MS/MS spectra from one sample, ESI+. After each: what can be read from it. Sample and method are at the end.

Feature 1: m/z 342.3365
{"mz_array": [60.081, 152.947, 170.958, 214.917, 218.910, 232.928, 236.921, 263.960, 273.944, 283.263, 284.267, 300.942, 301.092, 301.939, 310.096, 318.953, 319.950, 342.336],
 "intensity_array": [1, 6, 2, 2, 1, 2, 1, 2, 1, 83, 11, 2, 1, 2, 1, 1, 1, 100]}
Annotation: Mass differences fit C3H9N to 283.263. Formula candidates: C21H44NO2+ 0.39. Energy setting: 20.

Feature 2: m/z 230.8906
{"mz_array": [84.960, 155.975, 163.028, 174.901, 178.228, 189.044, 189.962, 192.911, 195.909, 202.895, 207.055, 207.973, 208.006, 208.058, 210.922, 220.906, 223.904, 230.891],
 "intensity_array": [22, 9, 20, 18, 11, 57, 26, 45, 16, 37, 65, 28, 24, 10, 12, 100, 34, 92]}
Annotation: Reads as inorganic or metal-containing ion. Energy setting: 10.

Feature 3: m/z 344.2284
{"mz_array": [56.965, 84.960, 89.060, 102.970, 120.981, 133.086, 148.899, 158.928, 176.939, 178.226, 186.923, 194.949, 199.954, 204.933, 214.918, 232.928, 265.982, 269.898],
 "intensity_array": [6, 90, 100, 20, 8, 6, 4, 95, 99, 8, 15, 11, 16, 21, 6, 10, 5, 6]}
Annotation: Tentatively heptaethylene glycol, OCCOCCOCCOCCOCCOCCOCCO (C14H30O8, [M+NH4]+). Some main peaks are unassigned, so the spectrum may be mixed. Energy setting: 50.

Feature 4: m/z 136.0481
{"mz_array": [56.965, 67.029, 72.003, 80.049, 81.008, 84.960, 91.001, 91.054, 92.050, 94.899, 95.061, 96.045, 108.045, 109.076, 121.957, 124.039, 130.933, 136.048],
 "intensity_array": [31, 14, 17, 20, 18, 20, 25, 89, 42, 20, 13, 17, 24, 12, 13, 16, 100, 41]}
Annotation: By mass alone: 67.029 C3H3N2+. Energy setting: 25.

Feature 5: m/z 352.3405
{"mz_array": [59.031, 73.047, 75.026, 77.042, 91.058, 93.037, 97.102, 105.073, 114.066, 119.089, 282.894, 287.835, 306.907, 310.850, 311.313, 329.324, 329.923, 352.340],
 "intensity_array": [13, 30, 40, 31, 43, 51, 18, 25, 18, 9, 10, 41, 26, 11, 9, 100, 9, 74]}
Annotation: By mass alone: 114.066 C4H8N3O+, 97.102 C7H13+. Energy setting: 25.

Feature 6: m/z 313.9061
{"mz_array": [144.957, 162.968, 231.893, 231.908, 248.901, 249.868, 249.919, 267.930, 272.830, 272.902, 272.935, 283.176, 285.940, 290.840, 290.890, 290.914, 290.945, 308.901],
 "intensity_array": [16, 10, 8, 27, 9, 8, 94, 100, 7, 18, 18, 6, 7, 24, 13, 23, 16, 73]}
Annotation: Reads as inorganic or metal-containing ion. Energy setting: 15.

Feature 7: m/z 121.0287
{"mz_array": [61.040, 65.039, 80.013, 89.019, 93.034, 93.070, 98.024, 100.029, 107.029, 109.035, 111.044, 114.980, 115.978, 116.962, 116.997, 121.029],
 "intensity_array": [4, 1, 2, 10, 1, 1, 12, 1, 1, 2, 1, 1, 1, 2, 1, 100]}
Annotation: Ion formula C7H5O2+; adduct and structure open. Energy setting: 10.

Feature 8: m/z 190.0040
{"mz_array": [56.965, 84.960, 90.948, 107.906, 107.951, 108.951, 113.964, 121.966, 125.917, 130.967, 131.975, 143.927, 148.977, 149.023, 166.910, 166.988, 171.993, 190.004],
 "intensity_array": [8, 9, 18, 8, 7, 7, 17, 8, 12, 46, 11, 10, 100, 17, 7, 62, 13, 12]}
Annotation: Reads as inorganic or metal-containing ion. A better scan would help confirm this. Energy setting: 30.

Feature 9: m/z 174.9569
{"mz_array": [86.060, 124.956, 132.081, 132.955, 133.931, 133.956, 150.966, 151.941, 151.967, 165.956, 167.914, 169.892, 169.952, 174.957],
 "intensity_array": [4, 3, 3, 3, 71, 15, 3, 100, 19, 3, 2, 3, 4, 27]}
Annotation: Reads as inorganic or metal-containing ion. Energy setting: 10.

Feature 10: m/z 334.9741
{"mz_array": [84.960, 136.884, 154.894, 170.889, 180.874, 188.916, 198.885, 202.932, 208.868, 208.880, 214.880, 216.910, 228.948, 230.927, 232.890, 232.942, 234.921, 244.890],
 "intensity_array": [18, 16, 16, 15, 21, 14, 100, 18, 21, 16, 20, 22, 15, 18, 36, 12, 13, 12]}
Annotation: Reads as inorganic or metal-containing ion. Energy setting: 40.

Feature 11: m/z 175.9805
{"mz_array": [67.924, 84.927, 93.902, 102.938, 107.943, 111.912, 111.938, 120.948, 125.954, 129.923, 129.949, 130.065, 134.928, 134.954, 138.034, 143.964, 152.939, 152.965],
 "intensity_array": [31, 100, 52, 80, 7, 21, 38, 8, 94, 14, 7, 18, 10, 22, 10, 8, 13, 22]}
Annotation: Reads as inorganic or metal-containing ion. Energy setting: 50.

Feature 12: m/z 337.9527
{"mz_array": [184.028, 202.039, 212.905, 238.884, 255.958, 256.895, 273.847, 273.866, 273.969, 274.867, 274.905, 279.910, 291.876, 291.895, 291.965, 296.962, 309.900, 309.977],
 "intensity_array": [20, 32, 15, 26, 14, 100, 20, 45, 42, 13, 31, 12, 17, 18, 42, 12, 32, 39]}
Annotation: Reads as inorganic or metal-containing ion. Energy setting: 20.

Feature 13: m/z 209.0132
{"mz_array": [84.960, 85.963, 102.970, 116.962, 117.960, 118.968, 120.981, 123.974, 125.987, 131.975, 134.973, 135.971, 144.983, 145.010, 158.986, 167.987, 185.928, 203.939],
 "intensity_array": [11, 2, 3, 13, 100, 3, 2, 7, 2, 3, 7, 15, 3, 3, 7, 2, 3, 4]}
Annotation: Reads as inorganic or metal-containing ion. Energy setting: 25.

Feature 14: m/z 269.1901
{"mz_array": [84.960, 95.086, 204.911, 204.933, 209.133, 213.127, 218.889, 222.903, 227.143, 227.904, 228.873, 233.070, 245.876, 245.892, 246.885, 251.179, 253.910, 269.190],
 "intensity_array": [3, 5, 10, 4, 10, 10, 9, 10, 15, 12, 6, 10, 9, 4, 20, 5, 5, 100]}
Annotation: Tentative composition C19H25O+. This spectrum alone may not be enough to confirm it. Energy setting: 20.

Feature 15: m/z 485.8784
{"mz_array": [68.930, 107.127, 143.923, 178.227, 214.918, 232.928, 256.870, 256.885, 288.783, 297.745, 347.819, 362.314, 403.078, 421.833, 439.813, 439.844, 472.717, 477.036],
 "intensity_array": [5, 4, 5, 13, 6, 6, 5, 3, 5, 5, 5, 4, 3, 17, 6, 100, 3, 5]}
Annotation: Reads as inorganic or metal-containing ion. Energy setting: 20.

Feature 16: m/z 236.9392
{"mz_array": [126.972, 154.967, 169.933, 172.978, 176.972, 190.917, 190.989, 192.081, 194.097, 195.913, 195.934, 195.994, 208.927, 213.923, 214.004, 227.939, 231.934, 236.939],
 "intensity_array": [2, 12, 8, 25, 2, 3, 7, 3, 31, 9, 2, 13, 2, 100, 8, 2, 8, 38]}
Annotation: Reads as inorganic or metal-containing ion. Energy setting: 15.

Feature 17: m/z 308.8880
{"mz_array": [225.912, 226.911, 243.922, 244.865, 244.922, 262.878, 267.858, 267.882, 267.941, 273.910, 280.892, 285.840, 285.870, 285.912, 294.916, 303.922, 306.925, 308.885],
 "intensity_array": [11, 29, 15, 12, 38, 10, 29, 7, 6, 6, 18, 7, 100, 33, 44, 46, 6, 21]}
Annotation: Reads as inorganic or metal-containing ion. Energy setting: 10.

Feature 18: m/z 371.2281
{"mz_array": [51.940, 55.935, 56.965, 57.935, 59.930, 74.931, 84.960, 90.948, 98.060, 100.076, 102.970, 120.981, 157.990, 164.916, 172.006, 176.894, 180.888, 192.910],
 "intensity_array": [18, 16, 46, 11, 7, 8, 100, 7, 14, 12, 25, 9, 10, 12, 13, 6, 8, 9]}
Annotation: Tentative composition C16H35O9+. A better scan would help confirm this. Some main peaks are unassigned, so the spectrum may be mixed. Energy setting: 80.

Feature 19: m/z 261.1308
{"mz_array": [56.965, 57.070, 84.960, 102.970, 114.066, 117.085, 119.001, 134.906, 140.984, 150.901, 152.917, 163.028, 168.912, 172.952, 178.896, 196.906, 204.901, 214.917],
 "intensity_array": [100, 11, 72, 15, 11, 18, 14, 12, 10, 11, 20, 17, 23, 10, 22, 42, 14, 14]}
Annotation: By mass alone: 114.066 C4H8N3O+, 57.070 C4H9+. Energy setting: 50.

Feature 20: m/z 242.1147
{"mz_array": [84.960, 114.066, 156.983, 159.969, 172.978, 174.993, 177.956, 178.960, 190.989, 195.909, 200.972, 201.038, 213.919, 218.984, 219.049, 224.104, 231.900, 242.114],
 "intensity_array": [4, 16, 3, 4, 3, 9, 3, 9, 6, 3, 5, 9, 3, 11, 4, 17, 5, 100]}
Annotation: Mass differences fit H2O to 224.104. By mass alone: 114.066 C4H8N3O+. Energy setting: 20.

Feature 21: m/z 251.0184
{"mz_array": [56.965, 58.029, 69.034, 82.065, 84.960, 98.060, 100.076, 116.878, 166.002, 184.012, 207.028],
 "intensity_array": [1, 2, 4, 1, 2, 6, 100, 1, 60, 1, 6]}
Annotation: Not annotated. Energy setting: 50.

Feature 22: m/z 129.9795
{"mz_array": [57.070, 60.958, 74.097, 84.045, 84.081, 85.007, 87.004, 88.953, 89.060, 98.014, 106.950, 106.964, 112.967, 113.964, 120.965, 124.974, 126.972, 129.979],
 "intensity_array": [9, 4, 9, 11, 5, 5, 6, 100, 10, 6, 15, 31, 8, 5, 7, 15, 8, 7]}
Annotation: Likely nickel adduct ion: NiC3H6NO+. Energy setting: 20.

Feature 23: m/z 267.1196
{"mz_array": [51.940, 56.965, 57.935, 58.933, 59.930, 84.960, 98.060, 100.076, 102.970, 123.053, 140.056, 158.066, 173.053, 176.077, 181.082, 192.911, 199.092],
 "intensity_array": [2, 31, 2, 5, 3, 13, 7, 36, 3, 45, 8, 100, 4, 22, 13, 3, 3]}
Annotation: By mass alone: 100.076 C5H10NO+, 98.060 C5H8NO+. Energy setting: 80.

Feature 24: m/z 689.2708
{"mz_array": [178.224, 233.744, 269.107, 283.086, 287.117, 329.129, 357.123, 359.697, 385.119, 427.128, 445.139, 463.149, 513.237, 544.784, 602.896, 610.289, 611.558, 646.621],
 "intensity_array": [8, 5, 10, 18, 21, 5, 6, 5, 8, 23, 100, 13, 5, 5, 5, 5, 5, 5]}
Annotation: Formula candidates: C33H47NaO12P+ 0.12. Energy setting: 25.

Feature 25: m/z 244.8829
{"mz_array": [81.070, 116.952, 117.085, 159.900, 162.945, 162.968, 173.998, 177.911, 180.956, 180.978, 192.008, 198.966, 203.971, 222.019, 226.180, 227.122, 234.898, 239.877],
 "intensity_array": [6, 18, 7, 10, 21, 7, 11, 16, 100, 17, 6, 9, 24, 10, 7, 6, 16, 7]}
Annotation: Reads as inorganic or metal-containing ion. Energy setting: 20.

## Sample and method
Study organism: Homo sapiens
Study: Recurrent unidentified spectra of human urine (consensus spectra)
